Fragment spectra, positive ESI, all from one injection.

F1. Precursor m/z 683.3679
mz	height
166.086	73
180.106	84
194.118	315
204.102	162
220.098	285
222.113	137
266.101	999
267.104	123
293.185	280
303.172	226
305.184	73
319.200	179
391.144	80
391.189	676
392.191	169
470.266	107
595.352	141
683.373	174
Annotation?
Not annotated. RT 4.1 min.

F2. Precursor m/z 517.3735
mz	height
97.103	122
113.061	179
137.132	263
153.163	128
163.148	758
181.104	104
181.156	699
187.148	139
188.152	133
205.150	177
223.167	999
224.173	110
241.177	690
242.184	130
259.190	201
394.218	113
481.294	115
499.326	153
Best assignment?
By mass alone: 163.148 C12H19+, 153.163 C11H21+, 137.132 C10H17+. RT 4.3 min.

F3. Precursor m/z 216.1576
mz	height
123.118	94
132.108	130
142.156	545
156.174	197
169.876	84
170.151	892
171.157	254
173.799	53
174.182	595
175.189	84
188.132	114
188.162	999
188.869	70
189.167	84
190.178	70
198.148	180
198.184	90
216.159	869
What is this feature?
C11H22NO3+; most likely C11H21NO3 as [M+H]+. No structure assigned. Class: Carboxylic acids and derivatives. This scan alone may not settle the call. Estimated probability 0.88. RT 4.5 min.
Peak formulas, by exact mass: 170.151 C10H20NO+ loss of CH2O2; 188.162 C10H22NO2+ loss of CO; 198.148 C11H20NO2+ loss of H2O; 216.159 C11H22NO3+ (precursor)

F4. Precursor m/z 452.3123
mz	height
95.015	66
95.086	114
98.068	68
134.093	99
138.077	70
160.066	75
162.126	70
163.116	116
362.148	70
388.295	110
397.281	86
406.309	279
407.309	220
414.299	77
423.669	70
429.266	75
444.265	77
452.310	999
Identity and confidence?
Ion formula probably C22H47NO6P+. RT 4.6 min.

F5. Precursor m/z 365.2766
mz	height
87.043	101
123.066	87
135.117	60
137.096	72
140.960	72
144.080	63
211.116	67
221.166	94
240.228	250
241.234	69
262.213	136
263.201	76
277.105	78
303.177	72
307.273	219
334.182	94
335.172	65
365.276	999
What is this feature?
Ion formula probably C19H38N2NaO3+. RT 4.7 min.

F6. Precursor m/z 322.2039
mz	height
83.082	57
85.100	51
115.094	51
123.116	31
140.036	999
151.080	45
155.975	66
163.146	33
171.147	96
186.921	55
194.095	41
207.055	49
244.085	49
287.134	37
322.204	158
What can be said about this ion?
C15H32NO4S+; most likely C15H31NO4S as [M+H]+. No structure assigned. Class: Fatty Acyls. Estimated probability 0.86. RT 4.7 min.
Peak formulas, by exact mass: 85.100 C6H13+; 140.036 C3H10NO3S+; 322.204 C15H32NO4S+ (precursor)
Structure candidates for C15H31NO4S [M+H]+, most likely first: 13% 2-[dodecanoyl(methyl)amino]ethanesulfonic acid, CCCCCCCCCCCC(=O)N(C)CCS(=O)(=O)O; 12% 3-(dodecanoylamino)propane-1-sulfonic acid, CCCCCCCCCCCC(=O)NCCCS(=O)(=O)O; 75% other

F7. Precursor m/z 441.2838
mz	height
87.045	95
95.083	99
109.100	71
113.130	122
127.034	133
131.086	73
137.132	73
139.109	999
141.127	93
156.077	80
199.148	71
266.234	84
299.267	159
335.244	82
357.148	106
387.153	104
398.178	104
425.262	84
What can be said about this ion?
By mass alone: 141.127 C9H17O+, 137.132 C10H17+, 109.100 C8H13+. RT 5.3 min.

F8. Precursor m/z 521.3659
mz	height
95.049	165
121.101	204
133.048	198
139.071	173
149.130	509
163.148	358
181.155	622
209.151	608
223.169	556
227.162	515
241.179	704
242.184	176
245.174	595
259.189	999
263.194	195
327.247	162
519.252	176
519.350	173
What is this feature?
By mass alone: 163.148 C12H19+, 121.101 C9H13+, 95.049 C6H7O+. RT 5.5 min.

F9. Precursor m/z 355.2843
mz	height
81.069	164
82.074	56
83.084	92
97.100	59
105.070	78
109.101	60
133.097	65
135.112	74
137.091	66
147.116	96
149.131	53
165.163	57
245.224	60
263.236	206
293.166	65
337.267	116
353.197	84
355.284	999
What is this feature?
C21H39O4+; most likely C21H38O4 as [M+H]+. No structure assigned. RT 5.6 min.

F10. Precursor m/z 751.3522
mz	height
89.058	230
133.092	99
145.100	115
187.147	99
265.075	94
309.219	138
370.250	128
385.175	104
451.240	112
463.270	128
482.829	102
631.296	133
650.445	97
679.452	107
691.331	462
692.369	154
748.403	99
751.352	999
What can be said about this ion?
Losses from the precursor: C2H4O2 to 691.331. By mass alone: 145.100 C11H13+, 89.058 C4H9O2+. Often a marker: 89.058 (polyethylene glycol unit); isomers are possible. RT 5.7 min.

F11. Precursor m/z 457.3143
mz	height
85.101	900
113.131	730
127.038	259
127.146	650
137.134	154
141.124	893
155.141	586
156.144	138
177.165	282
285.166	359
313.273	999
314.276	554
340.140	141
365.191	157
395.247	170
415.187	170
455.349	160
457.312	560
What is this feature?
By mass alone: 127.146 C9H19+, 113.131 C8H17+, 85.101 C6H13+. RT 5.7 min.

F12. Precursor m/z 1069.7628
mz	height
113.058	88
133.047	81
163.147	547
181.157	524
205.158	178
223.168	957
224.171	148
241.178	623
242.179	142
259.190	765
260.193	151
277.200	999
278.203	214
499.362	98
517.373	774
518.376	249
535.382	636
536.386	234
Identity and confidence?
By mass alone: 163.147 C12H19+. RT 5.8 min.

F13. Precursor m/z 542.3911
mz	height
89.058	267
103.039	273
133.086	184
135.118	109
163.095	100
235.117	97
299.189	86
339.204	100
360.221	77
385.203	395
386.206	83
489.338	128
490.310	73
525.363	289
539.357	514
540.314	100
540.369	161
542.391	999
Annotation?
C26H56NO10+; most likely C26H52O10 as [M+NH4]+. No structure assigned. This scan alone may not settle the call. Estimated probability 0.72. RT 5.9 min.
Peak formulas, by exact mass: 89.058 C4H9O2+; 103.039 C4H7O3+; 133.086 C6H13O3+; 163.095 C7H15O4+; 235.117 C10H19O6+; 385.203 C16H33O10+; 489.338 C26H49O8+ loss of 2 H2O + NH3; 525.363 C26H53O10+ loss of NH3; 542.391 C26H56NO10+ (precursor)
Structure candidates for C26H52O10 [M+NH4]+, most likely first: 51% CCCCCCCCCCOCCOCCOCCOCCOCCOCCOCCOCC(=O)O; 49% other

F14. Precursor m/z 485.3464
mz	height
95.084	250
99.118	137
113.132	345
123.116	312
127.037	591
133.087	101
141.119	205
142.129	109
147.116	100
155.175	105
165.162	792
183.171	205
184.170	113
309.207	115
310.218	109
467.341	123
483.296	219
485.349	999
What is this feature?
By mass alone: 165.162 C12H21+, 147.116 C11H15+, 123.116 C9H15+, 113.132 C8H17+. RT 5.9 min.

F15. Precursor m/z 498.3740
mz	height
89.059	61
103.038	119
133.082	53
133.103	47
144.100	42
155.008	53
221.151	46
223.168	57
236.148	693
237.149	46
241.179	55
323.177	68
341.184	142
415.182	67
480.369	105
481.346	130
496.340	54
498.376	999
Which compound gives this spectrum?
Ion formula probably C28H52NO6+. This scan alone may not settle the call. Estimated probability 0.77. RT 5.9 min.
Peak formulas, by exact mass: 103.038 C4H7O3+; 144.100 C7H14NO2+; 221.151 C14H21O2+; 223.168 C14H23O2+; 236.148 C10H22NO5+; 241.179 C14H25O3+; 481.346 C28H49O6+ loss of NH3; 498.376 C28H52NO6+ (precursor)

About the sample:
Organism: Homo sapiens
Mass spectrometer: maXis impact HD
Material: stool (fecal swab)
Extract: 90% ethanol-water
Method: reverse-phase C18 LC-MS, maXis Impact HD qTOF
Dataset: American Gut Phase 1 - Metabolomics
Tags: human, stool, fecal, metabolome
MassIVE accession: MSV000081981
